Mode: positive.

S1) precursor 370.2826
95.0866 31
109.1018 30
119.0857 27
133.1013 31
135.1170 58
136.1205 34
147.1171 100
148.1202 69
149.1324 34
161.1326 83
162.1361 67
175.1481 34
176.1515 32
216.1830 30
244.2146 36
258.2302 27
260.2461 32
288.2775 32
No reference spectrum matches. Formula: undetermined. Fragments with one fitting formula: 161.1326 C12H17+, 149.1324 C11H17+, 147.1171 C11H15+, 135.1170 C10H15+, 133.1013 C10H13+, 119.0857 C9H11+, 109.1018 C8H13+. Elutes at 11.0 min.

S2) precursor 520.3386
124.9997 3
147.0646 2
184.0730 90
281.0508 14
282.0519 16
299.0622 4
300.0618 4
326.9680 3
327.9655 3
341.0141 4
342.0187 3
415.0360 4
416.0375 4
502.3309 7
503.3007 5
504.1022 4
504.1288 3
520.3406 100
A weak lead: LPC 18:2, C26H50NO7P, [M+H]+. Elutes at 11.0 min.
Peak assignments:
- 184.0730 = C5H15NO4P+
- 502.3309 = C26H49NO6P+
- 520.3406 = C26H51NO7P+ (precursor)

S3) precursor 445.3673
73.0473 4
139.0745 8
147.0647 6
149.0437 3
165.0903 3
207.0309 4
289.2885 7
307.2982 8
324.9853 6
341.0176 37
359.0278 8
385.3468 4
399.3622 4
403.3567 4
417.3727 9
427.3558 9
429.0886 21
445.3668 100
Likely siloxane background ion. Elutes at 11.2 min.

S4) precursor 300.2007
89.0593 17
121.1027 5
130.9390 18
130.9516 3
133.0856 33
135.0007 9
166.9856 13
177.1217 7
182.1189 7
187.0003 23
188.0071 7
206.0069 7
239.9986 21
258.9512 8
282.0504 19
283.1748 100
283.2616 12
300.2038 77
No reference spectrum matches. Formula: undetermined. Losses from the precursor: NH3 to 283.1748. Fragments with one fitting formula: 89.0593 C4H9O2+. Often a marker: 89.0593 (polyethylene glycol unit); isomers are possible. Elutes at 11.4 min.

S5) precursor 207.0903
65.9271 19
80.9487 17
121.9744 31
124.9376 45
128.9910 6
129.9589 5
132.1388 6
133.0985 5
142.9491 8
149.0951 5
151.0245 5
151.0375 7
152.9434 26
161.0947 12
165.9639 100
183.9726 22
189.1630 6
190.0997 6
Likely inorganic or metal-containing ion. Elutes at 11.5 min.

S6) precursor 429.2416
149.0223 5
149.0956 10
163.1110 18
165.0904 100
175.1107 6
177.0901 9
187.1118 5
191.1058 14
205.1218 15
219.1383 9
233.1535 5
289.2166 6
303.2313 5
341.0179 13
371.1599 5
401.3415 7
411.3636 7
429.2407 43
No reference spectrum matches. Candidate ion formulas, none certain: C29H33O3+ (76% of fragment height). Elutes at 11.8 min.

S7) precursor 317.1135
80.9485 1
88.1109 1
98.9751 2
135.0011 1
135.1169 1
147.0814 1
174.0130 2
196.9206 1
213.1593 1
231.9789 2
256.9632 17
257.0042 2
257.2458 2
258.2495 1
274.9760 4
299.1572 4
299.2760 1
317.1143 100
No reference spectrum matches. Formula: undetermined. Fragments with one fitting formula: 135.1169 C10H15+, 88.1109 C5H14N+. Elutes at 11.9 min.

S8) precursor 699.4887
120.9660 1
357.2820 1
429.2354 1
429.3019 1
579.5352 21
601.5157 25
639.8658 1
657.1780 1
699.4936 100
Ion C37H73NaO8P+, likely [M+Na]+ of C37H73O8P; structure open. Elutes at 12.1 min.
Peak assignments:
- 601.5157 = C37H70NaO4+
- 699.4936 = C37H73NaO8P+ (precursor)

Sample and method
Run type: pooled QC
Method: QTOF positive mode
Title: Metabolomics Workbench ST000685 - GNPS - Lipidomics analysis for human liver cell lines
